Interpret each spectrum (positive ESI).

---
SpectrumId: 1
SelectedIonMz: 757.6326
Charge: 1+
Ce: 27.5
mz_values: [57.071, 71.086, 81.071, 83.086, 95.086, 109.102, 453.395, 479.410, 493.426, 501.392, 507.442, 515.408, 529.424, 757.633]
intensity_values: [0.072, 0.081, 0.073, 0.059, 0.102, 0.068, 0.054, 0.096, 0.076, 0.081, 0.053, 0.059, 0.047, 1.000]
annotation: ["C4H9+", "C5H11+", "C6H9+", "C6H11+", "C7H11+", "C8H13+", null, null, null, "C30H54NaO4+", null, "C31H56NaO4+", "C32H58NaO4+", "precursor"]
Interpretation: Ion formula probably C46H86NaO6+. Observed at 18.0 min.

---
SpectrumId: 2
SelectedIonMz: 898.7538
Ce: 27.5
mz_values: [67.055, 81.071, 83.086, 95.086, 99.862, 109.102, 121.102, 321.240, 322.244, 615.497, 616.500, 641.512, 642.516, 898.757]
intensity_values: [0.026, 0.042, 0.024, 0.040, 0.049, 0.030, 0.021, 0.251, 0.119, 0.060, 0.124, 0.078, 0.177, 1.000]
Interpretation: The ion is C55H102NaO7+. The selected precursor is its M+1 isotope peak. Observed at 18.1 min.

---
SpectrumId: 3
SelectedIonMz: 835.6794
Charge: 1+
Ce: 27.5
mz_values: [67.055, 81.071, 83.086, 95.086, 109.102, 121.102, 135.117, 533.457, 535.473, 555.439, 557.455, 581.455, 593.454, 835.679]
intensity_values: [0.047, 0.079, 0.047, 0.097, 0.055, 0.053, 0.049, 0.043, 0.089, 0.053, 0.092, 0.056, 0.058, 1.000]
annotation: ["C5H7+", "C6H9+", "C6H11+", "C7H11+", "C8H13+", null, null, null, null, null, "C34H62NaO4+", "C36H62NaO4+", null, "precursor"]
Interpretation: Likely formula C52H92O6 ([M+Na]+, ion C52H92NaO6+). This scan alone may not settle the call. (p = 0.86). Observed at 18.2 min.

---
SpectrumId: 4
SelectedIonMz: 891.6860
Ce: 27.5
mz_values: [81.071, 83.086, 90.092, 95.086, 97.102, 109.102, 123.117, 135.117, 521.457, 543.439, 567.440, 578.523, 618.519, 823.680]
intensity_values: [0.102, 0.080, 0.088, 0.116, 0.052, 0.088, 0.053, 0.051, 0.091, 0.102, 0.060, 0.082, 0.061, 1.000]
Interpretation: The ion is C55H96KO6+. This ion alone may not settle the call. Observed at 18.6 min.

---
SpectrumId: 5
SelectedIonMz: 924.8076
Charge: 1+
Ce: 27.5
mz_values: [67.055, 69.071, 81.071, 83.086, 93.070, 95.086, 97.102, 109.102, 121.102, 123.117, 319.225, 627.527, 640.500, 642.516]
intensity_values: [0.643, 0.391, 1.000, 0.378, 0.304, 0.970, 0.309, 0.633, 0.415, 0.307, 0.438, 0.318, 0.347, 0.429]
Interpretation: Fragments with one fitting formula: 109.102 C8H13+, 97.102 C7H13+, 95.086 C7H11+, 93.070 C7H9+, 83.086 C6H11+, 81.071 C6H9+, 69.071 C5H9+, 67.055 C5H7+. No formula scored well. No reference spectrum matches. Observed at 18.7 min.

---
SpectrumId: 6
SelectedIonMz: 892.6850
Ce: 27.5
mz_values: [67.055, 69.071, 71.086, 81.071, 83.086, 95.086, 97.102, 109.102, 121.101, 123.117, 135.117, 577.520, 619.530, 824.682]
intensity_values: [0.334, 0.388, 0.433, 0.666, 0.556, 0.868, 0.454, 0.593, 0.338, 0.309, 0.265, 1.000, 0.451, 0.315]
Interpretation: Fragments with one fitting formula: 109.102 C8H13+, 97.102 C7H13+, 95.086 C7H11+, 83.086 C6H11+, 81.071 C6H9+, 71.086 C5H11+, 69.071 C5H9+, 67.055 C5H7+. No formula scored well. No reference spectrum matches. The spectrum may be mixed. Observed at 18.7 min.

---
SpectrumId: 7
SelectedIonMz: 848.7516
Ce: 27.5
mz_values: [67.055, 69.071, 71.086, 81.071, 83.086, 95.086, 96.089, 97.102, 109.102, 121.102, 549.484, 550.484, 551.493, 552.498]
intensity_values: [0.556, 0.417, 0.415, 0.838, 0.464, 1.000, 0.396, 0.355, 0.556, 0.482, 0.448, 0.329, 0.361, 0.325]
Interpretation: Fragments with one fitting formula: 109.102 C8H13+, 97.102 C7H13+, 95.086 C7H11+, 83.086 C6H11+, 81.071 C6H9+, 71.086 C5H11+, 69.071 C5H9+, 67.055 C5H7+. No formula scored well. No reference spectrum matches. Observed at 18.7 min.

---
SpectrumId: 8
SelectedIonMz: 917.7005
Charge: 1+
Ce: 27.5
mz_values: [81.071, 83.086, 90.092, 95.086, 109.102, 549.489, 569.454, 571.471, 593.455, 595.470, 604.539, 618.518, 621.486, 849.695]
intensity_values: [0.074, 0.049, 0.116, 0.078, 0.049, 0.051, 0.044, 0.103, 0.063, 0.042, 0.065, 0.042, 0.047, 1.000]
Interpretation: The ion is C57H98KO6+. This ion alone may not settle the call. Observed at 18.8 min.

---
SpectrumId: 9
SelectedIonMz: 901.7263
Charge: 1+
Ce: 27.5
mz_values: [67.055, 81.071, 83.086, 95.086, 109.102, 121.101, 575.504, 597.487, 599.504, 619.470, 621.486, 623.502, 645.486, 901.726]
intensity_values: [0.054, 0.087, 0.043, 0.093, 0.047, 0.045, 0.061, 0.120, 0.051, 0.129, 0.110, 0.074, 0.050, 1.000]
annotation: ["C5H7+", "C6H9+", "C6H11+", "C7H11+", "C8H13+", null, null, "C37H66NaO4+", "C37H68NaO4+", null, null, "C39H68NaO4+", "C41H66NaO4+", "precursor"]
Interpretation: Ion formula probably C57H98NaO6+. (p = 0.86). Observed at 19.1 min.

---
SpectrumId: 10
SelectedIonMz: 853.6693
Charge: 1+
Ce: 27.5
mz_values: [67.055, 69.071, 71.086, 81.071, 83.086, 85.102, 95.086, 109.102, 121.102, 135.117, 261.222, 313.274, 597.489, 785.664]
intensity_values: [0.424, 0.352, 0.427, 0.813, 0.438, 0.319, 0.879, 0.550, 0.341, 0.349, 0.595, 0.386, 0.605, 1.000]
annotation: ["C5H7+", "C5H9+", "C5H11+", "C6H9+", "C6H11+", "C6H13+", "C7H11+", "C8H13+", null, null, "C18H29O+", null, null, null]
Interpretation: The ion is C52H94KO6+. This ion alone may not settle the call. (p = 0.98). Observed at 19.1 min.

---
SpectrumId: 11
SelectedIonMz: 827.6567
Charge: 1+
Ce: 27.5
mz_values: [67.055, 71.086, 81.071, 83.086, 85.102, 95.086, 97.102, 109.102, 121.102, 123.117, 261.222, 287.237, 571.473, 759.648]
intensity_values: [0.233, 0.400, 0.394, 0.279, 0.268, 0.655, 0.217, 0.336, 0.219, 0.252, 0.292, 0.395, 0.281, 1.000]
annotation: ["C5H7+", "C5H11+", "C6H9+", "C6H11+", "C6H13+", "C7H11+", "C7H13+", "C8H13+", null, null, "C18H29O+", "C20H31O+", "C37H63O4+", null]
Interpretation: The ion is C50H92KO6+. Class: Glycerolipids. This ion alone may not settle the call. (p = 0.93). Observed at 19.2 min.

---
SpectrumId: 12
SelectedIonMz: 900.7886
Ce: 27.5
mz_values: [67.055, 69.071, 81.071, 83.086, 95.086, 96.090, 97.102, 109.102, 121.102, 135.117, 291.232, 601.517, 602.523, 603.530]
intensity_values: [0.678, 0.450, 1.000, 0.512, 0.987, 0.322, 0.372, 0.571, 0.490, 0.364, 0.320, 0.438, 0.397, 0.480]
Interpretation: Fragments with one fitting formula: 109.102 C8H13+, 97.102 C7H13+, 95.086 C7H11+, 83.086 C6H11+, 81.071 C6H9+, 69.071 C5H9+, 67.055 C5H7+. No formula scored well. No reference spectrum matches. Observed at 19.2 min.

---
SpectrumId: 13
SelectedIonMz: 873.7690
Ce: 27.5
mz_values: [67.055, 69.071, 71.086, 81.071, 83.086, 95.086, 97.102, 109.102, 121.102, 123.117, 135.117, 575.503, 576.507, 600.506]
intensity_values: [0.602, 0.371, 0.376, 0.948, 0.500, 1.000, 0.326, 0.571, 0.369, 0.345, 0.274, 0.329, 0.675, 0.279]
annotation: ["C5H7+", "C5H9+", "C5H11+", "C6H9+", "C6H11+", "C7H11+", "C7H13+", "C8H13+", null, null, null, "C32H67N2O6+", null, null]
Interpretation: Ion formula probably C54H101N2O6+. This ion alone may not settle the call. (p = 0.89). Observed at 19.2 min.

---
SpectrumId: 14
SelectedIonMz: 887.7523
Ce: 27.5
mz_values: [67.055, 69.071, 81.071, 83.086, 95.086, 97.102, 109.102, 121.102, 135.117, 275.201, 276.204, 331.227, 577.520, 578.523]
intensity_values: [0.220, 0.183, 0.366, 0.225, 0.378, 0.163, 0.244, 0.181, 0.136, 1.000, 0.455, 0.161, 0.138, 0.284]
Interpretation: Fragments with one fitting formula: 109.102 C8H13+, 97.102 C7H13+, 95.086 C7H11+, 83.086 C6H11+, 81.071 C6H9+, 69.071 C5H9+, 67.055 C5H7+. No formula scored well. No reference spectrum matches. The spectrum may be mixed. Observed at 19.2 min.

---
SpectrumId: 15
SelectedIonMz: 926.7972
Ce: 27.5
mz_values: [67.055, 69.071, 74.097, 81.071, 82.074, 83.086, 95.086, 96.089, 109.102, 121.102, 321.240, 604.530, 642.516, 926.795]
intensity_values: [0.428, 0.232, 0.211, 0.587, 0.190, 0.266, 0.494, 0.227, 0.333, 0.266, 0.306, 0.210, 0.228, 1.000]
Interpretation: Fragments with one fitting formula: 109.102 C8H13+, 95.086 C7H11+, 83.086 C6H11+, 81.071 C6H9+, 74.097 C4H12N+, 69.071 C5H9+, 67.055 C5H7+. No formula scored well. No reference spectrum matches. Observed at 19.2 min.

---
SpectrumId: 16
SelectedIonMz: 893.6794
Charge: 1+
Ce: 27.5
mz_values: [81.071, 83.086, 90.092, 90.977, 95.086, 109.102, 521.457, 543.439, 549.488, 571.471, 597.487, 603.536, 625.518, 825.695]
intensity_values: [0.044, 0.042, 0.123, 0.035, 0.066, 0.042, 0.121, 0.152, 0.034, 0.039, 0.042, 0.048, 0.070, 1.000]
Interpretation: Fragments with one fitting formula: 95.086 C7H11+, 90.092 C4H12NO+. No formula scored well. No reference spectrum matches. Observed at 19.4 min.

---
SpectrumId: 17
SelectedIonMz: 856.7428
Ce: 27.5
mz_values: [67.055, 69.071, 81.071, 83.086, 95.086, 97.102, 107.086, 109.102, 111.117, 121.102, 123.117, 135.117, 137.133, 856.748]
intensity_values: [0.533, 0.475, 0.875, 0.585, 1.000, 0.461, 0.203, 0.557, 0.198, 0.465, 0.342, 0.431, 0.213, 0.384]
annotation: ["C5H7+", "C5H9+", "C6H9+", "C6H11+", "C7H11+", "C7H13+", "C8H11+", "C8H13+", "C8H15+", null, null, null, "C10H17+", "precursor"]
Interpretation: Ion formula probably C54H98NO6+. Observed at 19.4 min.

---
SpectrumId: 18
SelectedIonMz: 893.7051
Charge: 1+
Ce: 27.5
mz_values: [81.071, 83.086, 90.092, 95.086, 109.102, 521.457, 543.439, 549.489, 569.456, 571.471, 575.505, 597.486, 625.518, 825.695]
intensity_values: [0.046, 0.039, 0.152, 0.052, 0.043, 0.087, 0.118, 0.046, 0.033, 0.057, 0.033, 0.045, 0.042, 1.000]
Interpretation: Fragments with one fitting formula: 95.086 C7H11+, 90.092 C4H12NO+. No formula scored well. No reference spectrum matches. Observed at 19.4 min.

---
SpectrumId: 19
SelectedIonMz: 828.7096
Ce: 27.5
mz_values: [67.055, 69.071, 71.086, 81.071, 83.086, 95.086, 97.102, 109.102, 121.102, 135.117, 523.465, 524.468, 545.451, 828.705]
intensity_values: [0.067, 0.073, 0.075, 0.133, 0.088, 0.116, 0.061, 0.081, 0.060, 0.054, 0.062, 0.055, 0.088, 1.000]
annotation: ["C5H7+", "C5H9+", "C5H11+", "C6H9+", "C6H11+", "C7H11+", "C7H13+", "C8H13+", null, null, null, null, null, "precursor"]
Interpretation: Ion formula probably C50H95NNaO6+. This ion alone may not settle the call. (p = 0.83). Observed at 19.5 min.

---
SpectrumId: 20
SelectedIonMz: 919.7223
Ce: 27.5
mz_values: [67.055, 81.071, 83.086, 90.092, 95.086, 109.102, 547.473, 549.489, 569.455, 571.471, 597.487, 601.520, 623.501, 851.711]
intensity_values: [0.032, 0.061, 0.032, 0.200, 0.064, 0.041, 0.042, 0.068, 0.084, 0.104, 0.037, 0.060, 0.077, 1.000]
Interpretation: Fragments with one fitting formula: 95.086 C7H11+, 90.092 C4H12NO+, 81.071 C6H9+. No formula scored well. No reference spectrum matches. Observed at 19.5 min.

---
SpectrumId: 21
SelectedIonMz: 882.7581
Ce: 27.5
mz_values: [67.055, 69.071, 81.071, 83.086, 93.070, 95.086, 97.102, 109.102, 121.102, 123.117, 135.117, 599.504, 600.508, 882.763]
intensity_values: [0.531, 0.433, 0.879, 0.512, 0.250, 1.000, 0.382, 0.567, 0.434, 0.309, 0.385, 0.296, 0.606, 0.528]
annotation: ["C5H7+", "C5H9+", "C6H9+", "C6H11+", "C7H9+", "C7H11+", "C7H13+", "C8H13+", null, null, null, "C39H67O4+", null, "precursor"]
Interpretation: Likely formula C56H96O6 ([M+NH4]+, ion C56H100NO6+). (p = 0.80). Observed at 19.5 min.

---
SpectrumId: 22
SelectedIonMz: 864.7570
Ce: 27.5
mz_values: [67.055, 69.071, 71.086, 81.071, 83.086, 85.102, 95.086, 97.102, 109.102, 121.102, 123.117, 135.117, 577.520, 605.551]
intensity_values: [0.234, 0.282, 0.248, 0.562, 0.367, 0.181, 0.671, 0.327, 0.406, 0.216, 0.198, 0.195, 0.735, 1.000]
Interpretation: Fragments with one fitting formula: 109.102 C8H13+, 97.102 C7H13+, 95.086 C7H11+, 85.102 C6H13+, 83.086 C6H11+, 81.071 C6H9+, 71.086 C5H11+, 69.071 C5H9+, 67.055 C5H7+. No formula scored well. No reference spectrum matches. Observed at 19.6 min.

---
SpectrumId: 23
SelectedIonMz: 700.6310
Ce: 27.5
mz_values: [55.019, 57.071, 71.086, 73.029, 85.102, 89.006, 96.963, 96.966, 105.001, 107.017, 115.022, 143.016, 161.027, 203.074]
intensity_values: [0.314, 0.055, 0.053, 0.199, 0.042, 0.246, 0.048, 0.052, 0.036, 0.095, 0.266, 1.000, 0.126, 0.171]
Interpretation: Fragments with one fitting formula: 73.029 C3H5O2+, 71.086 C5H11+, 57.071 C4H9+, 55.019 C3H3O+. No formula scored well. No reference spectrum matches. Observed at 19.7 min.

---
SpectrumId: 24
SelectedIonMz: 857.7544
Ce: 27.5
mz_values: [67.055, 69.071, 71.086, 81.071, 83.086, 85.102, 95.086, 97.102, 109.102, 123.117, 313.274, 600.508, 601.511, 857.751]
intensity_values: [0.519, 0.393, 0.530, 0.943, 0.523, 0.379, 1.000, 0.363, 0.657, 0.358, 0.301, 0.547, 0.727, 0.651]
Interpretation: Fragments with one fitting formula: 109.102 C8H13+, 97.102 C7H13+, 95.086 C7H11+, 85.102 C6H13+, 83.086 C6H11+, 81.071 C6H9+, 71.086 C5H11+, 69.071 C5H9+, 67.055 C5H7+. No formula scored well. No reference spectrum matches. Observed at 19.7 min.

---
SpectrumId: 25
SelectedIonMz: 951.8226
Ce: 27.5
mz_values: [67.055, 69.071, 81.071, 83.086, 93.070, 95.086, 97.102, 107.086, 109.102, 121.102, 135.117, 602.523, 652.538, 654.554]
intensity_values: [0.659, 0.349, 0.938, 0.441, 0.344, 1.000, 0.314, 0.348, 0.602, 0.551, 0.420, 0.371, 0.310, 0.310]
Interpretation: Ion formula probably C61H108NO6+. Observed at 19.8 min.

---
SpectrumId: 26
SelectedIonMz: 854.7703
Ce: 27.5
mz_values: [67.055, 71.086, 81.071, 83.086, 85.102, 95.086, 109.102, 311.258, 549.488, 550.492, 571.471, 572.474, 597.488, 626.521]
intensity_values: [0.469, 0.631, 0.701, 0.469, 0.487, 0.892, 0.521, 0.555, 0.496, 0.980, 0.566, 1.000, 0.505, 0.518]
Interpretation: Fragments with one fitting formula: 109.102 C8H13+, 95.086 C7H11+, 85.102 C6H13+, 83.086 C6H11+, 81.071 C6H9+, 71.086 C5H11+, 67.055 C5H7+. No formula scored well. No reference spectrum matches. The spectrum may be mixed. Observed at 20.4 min.

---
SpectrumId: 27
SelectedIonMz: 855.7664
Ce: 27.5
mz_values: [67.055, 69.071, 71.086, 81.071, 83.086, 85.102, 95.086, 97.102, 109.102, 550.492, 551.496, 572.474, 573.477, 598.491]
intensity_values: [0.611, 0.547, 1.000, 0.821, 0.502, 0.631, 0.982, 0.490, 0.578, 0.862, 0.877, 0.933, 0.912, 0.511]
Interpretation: Fragments with one fitting formula: 109.102 C8H13+, 97.102 C7H13+, 95.086 C7H11+, 85.102 C6H13+, 83.086 C6H11+, 81.071 C6H9+, 71.086 C5H11+, 69.071 C5H9+, 67.055 C5H7+. No formula scored well. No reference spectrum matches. The spectrum may be mixed. Observed at 20.4 min.

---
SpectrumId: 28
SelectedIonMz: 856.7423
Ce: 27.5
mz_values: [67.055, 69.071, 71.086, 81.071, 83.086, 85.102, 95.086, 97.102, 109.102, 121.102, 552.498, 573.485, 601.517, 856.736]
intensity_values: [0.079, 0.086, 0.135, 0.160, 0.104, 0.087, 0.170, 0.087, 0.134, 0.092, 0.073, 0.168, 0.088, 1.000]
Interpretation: Fragments with one fitting formula: 109.102 C8H13+, 97.102 C7H13+, 95.086 C7H11+, 85.102 C6H13+, 83.086 C6H11+, 81.071 C6H9+, 71.086 C5H11+, 69.071 C5H9+, 67.055 C5H7+. No formula scored well. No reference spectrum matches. Observed at 20.5 min.

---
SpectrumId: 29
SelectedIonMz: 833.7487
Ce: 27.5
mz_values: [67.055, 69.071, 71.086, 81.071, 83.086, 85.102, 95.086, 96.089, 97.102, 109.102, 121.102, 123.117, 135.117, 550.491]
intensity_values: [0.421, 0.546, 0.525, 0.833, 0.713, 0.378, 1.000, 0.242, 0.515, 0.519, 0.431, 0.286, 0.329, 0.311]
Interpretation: Ion formula probably C53H99O6+. Observed at 20.6 min.

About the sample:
Organism or sample type: Homo sapiens
Acquired on: Thermo Q Exactive Orbitrap
Sample metadata: extract: hexane phase (neutral lipids); clinical group: healthy; material: adipose tissue; sample source: Abdominal WAT; chromatography: Reversed phase; Thermo Accucore C18 (150 x 2.1mm,2.6um); extraction phase: HEX
Project: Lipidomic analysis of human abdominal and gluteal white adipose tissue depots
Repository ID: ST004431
